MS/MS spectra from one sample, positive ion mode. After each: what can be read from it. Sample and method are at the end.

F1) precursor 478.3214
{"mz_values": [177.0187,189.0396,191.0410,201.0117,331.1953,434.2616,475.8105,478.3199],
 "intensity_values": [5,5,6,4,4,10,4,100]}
Ion formula probably C33H40N3+. This scan alone may not settle the call. RT 8.5 min.

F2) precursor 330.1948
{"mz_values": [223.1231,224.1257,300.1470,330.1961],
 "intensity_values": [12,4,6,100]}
Tentatively new fuchsin free base, CC1=CC(=C(c2ccc(N)c(C)c2)c2ccc(N)c(C)c2)C=CC1=N (C22H23N3, [M+H]+). Likely class: Benzene and substituted derivatives. RT 5.4 min.
Structure candidates for C22H23N3 [M+H]+, most likely first: new fuchsin free base, CC1=CC(=C(c2ccc(N)c(C)c2)c2ccc(N)c(C)c2)C=CC1=N: 0.58; CN=C1C=CC(=C(c2ccc(NC)cc2)c2ccc(NC)cc2)C=C1: 0.15; CC1=CC(=N)C=CC1=C(c1ccc(N)cc1C)c1ccc(N)cc1C: 0.03; something else: 0.24
Peaks: 330.1961 = C22H24N3+ (precursor); 300.1470 = C20H18N3+ (C2H6 lost); 223.1231 = C15H15N2+ (C7H9N lost)

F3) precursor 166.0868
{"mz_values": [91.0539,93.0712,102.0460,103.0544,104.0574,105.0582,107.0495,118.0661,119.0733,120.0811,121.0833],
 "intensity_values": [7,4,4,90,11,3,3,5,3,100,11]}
[M+H]+ of C9H11NO2; a weak lead is Phenylalanine, NC(Cc1ccccc1)C(=O)O or something close to it. RT 0.8 min.
Structure candidates for C9H11NO2 [M+H]+, most likely first: Phenylalanine, NC(Cc1ccccc1)C(=O)O: 0.35; something else: 0.65
Peaks: 120.0811 = C8H10N+ (CH2O2 lost); 118.0661 = C8H8N+ (CH4O2 lost); 103.0544 = C8H7+ (CH5NO2 lost); 93.0712 = C7H9+ (C2H3NO2 lost); 91.0539 = C7H7+ (C2H5NO2 lost)

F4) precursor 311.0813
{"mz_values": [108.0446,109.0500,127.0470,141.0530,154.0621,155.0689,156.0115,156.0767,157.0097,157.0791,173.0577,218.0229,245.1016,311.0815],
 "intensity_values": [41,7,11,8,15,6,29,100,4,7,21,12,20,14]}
Likely Sulfadimethoxine, COc1cc(NS(=O)(=O)c2ccc(N)cc2)nc(OC)n1 (C12H14N4O4S, [M+H]+). Likely class: Benzene and substituted derivatives. RT 4.7 min.
Structure candidates for C12H14N4O4S [M+H]+, most likely first: Sulfadimethoxine, COc1cc(NS(=O)(=O)c2ccc(N)cc2)nc(OC)n1: 0.77; sulphamoprine, COc1cc(OC)nc(NS(=O)(=O)c2ccc(N)cc2)n1: 0.09; Sulfadoxine, COc1ncnc(NS(=O)(=O)c2ccc(N)cc2)c1OC: 0.05; something else: 0.09
Peaks: 311.0815 = C12H15N4O4S+ (precursor); 245.1016 = C12H13N4O2+ (H2O2S lost); 218.0229 = C6H8N3O4S+ (C6H7N lost); 156.0767 = C6H10N3O2+ (C6H5NO2S lost); 156.0115 = C6H6NO2S+ (C6H9N3O2 lost); 154.0621 = C6H8N3O2+ (C6H7NO2S lost); 108.0446 = C6H6NO+

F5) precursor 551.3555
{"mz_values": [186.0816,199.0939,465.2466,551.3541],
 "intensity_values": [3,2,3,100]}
Ion formula probably C31H51O8+. This scan alone may not settle the call. RT 8.4 min.

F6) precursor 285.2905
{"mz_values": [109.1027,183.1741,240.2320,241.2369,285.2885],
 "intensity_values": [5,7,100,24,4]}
Likely N-[3-(Dimethylamino)propyl]dodecanamide, CCCCCCCCCCCC(=O)NCCCN(C)C or a close isomer (C17H36N2O, [M+H]+). Likely class: Fatty Acyls. RT 6.2 min.
Structure candidates for C17H36N2O [M+H]+, most likely first: N-[3-(Dimethylamino)propyl]dodecanamide, CCCCCCCCCCCC(=O)NCCCN(C)C: 0.90; something else: 0.10
Peaks: 285.2885 = C17H37N2O+ (precursor); 240.2320 = C15H30NO+ (C2H7N lost); 183.1741 = C12H23O+ (C5H14N2 lost); 109.1027 = C8H13+ (C9H24N2O lost)

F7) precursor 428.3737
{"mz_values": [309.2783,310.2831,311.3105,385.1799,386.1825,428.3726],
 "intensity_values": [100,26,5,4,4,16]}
Composition C25H50NO4+; not identified further. This scan alone may not settle the call. RT 8.3 min.
Structure candidates for C25H50NO4 [M]+, most likely first: CCCCCCCCC=CCCCCCCCC(=O)OCC[N+](C)(CCO)CCO: 0.17; something else: 0.83
Peaks: 428.3726 = C25H50NO4+ (precursor); 309.2783 = C20H37O2+ (C5H13NO2 lost)

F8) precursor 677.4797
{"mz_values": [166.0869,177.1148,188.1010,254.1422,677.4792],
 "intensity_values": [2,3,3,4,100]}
Composition C34H70NaO11+; not identified further. Another ion of the same compound would help confirm this. RT 9.4 min.

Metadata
Study organism: Homo sapiens
MS platform: maXis
Material: child mattress dust
Health: no asthma
Study: Mattress Dust
